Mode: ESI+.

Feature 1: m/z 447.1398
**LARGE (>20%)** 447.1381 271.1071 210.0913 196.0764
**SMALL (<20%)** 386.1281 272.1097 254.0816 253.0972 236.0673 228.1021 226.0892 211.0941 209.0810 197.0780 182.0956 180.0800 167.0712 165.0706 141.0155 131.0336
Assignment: Precursor loses C6H8O6 to 271.1071. Assigned ions: 271.1071 C15H15N2O3+, 253.0972 C15H13N2O2+, 210.0913 C14H12NO+. C21H23N2O9+; most likely C21H22N2O9 as [M+H]+. No structure assigned. Confidence 0.75. It comes off at 125 s.
Structure candidates for C21H22N2O9 [M+H]+, most likely first: NC(=O)N1c2ccccc2C(O)C(OC2OC(C(=O)O)C(O)C(O)C2O)c2ccccc21: 50% | not listed: 50%

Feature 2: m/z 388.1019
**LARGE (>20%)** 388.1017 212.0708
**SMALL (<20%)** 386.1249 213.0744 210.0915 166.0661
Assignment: C19H18NO8+; most likely C19H17NO8 as [M+H]+. No structure assigned. Confidence 0.74. It comes off at 106 s.
Structure candidates for C19H17NO8 [M+H]+, most likely first: O=C(O)C1OC(Oc2cccc(-c3nc4ccccc4o3)c2)C(O)C(O)C1O: 43% | not listed: 57%

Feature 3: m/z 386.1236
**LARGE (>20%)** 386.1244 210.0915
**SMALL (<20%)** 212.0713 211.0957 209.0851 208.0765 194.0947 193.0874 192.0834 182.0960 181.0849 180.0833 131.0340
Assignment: Precursor loses C6H8O6 to 210.0915. Peaks explained: 210.0915 C14H12NO+, 182.0960 C13H12N+. C20H20NO7+; most likely C20H19NO7 as [M+H]+. No structure assigned. Confidence 0.79. It comes off at 99 s.

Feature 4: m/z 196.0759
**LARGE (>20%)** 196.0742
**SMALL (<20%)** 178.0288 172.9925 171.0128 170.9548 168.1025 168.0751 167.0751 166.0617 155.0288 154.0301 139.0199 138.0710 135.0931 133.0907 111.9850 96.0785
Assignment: The ion is C13H10NO+. A better scan would help confirm this. It comes off at 121 s.

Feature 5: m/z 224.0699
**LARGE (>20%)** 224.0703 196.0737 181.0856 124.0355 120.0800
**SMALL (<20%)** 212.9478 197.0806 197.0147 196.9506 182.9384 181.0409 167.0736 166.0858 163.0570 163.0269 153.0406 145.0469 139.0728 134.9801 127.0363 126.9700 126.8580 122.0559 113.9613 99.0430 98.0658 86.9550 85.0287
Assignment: Precursor loses CO to 196.0737. Fragments with one fitting formula: 85.0287 C4H5O2+. No formula scored well. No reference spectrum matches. It comes off at 45 s.

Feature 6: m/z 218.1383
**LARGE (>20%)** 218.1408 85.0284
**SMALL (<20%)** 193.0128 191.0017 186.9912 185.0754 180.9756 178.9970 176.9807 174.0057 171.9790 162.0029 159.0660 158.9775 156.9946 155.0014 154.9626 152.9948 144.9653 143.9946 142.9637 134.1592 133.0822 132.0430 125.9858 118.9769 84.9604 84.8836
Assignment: Fragments with one fitting formula: 159.0660 C8H7N4+, 85.0284 C4H5O2+. No formula scored well. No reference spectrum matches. It comes off at 45 s.

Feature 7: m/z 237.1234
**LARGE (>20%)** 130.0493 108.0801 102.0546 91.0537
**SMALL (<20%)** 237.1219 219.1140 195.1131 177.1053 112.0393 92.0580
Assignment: Precursor loses C2H2O to 195.1131, C5H7NO3 to 108.0801. [M+H]+ of C12H16N2O3; best candidate, uncertain: O-Desmethyl-lacosamide, CC(=O)NC(CO)C(=O)NCc1ccccc1. Confidence 0.67. It comes off at 111 s.
Structure candidates for C12H16N2O3 [M+H]+, most likely first: O-Desmethyl-lacosamide, CC(=O)NC(CO)C(=O)NCc1ccccc1: 67% | not listed: 33%

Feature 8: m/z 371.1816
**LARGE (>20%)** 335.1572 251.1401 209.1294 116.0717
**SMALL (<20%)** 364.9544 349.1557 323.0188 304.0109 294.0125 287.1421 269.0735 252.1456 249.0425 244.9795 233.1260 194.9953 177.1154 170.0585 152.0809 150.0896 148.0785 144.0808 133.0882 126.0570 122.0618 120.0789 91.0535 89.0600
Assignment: Precursor loses C6H10O5 to 209.1294. Fragments with one fitting formula: 152.0809 C7H10N3O+, 144.0808 C10H10N+, 91.0535 C7H7+, 89.0600 C4H9O2+. No formula scored well. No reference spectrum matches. It comes off at 123 s.

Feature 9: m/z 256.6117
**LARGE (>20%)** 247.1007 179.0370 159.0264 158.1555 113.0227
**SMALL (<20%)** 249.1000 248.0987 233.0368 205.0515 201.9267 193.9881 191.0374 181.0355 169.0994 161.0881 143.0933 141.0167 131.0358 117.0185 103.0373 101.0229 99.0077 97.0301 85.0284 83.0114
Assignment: No formula scored well. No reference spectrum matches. It comes off at 105 s.

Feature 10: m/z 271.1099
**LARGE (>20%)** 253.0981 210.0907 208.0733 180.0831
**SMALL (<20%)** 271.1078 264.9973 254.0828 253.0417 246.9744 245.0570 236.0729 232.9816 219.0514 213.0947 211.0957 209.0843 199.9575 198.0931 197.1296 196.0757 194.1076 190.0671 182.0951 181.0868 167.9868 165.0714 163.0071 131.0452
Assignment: Precursor loses NH3 to 254.0828, H2O to 253.0981. No formula scored well. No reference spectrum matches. It comes off at 119 s.

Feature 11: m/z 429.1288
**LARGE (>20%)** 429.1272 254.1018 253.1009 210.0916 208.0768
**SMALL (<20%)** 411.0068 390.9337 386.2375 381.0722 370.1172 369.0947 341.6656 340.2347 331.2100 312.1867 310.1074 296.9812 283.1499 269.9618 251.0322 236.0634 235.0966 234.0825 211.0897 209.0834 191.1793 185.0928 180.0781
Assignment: Fragments: 253.1009 C20H13+, 210.0916 C14H12NO+. Best ion formula, uncertain: C21H21N2O8+. Confidence 0.53. It comes off at 138 s.

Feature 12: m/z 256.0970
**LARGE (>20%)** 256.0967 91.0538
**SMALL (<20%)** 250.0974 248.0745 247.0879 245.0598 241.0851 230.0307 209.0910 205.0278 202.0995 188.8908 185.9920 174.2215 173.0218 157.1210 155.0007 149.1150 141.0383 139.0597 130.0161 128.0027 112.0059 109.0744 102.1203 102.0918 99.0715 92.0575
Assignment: Best ion formula, uncertain: C15H14NO3+. It comes off at 115 s.

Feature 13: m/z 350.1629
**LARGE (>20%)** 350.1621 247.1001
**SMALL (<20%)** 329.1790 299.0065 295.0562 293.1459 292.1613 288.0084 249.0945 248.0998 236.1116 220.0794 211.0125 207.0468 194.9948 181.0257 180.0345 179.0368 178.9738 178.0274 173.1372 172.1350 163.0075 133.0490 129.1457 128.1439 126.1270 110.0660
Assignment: Fragments: 247.1001 C14H16ClN2+, 179.0368 C9H8ClN2+, 128.1439 C8H18N+, 126.1270 C8H16N+. C18H25ClN3O2+; most likely C18H24ClN3O2 as [M+H]+. No structure assigned. Confidence 0.87. It comes off at 116 s.
Structure candidates for C18H24ClN3O2 [M+H]+, most likely first: CCN(CCCC(C)Nc1ccnc2cccc(Cl)c12)CC(=O)O (in silico): 9% | CC(=O)OCCNCCCC(C)Nc1ccnc2cc(Cl)ccc12 (in silico): 6% | CCN(CCCC(C)Nc1ccnc2cc(Cl)ccc12)CC(=O)O (in silico): 4% | not listed: 81%

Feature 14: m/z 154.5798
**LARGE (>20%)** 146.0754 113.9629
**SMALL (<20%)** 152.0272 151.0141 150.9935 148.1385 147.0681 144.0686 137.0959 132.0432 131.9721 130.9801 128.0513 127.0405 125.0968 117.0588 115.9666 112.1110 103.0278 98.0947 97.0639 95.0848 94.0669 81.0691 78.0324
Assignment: No formula scored well. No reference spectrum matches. It comes off at 100 s.

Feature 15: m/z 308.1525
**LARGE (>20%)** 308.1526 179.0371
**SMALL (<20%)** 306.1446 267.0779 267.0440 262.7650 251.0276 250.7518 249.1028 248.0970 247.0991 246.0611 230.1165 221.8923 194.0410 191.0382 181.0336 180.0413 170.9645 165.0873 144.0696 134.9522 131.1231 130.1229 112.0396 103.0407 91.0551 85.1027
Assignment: [M+H]+ of C16H22ClN3O; best candidate, uncertain: Cletoquine, CC(CCCNCCO)Nc1ccnc2cc(Cl)ccc12. Likely class: Quinolines and derivatives. A better scan would help confirm this. Confidence 0.52. It comes off at 99 s.
Structure candidates for C16H22ClN3O [M+H]+, most likely first: Cletoquine, CC(CCCNCCO)Nc1ccnc2cc(Cl)ccc12: 52% | CCNCC(O)CC(C)Nc1ccnc2cc(Cl)ccc12 (in silico): 5% | CCNCCCC(CO)Nc1ccnc2cc(Cl)ccc12 (in silico): 3% | not listed: 40%

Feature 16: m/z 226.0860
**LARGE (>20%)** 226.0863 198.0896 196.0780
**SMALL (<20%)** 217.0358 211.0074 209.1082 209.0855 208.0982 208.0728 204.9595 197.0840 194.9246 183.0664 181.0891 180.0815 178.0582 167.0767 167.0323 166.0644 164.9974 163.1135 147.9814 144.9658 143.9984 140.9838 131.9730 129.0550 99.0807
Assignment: Precursor loses CO to 198.0896, C2H4O2 to 166.0644. Best ion formula, uncertain: C14H12NO2+. It comes off at 117 s.

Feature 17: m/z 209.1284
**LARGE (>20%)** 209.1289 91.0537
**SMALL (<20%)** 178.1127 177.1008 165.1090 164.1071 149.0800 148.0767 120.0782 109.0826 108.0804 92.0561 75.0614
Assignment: Precursor loses CH4O to 177.1008, CH3NO to 164.1071. Best ion formula, uncertain: C11H17N2O2+. A better scan would help confirm this. Confidence 0.83. It comes off at 102 s.

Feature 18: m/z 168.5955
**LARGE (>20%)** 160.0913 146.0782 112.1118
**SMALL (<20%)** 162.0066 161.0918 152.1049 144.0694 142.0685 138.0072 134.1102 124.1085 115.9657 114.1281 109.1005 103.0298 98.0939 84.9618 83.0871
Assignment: No formula scored well. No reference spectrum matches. It comes off at 103 s.

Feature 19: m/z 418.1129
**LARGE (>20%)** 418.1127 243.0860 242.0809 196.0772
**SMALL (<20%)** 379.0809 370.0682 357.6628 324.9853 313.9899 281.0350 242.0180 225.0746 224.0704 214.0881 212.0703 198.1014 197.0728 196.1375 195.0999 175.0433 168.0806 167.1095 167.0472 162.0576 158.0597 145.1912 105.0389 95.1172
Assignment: Precursor loses C6H8O6 to 242.0809. Best ion formula, uncertain: C20H20NO9+. Confidence 0.53. It comes off at 106 s.

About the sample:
Species: Homo sapiens
Mass spectrometer: maXis 4G
Preparation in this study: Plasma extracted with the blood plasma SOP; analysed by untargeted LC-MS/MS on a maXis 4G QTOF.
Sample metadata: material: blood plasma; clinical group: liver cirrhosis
Title: Nobel twin study blood plasma
Repository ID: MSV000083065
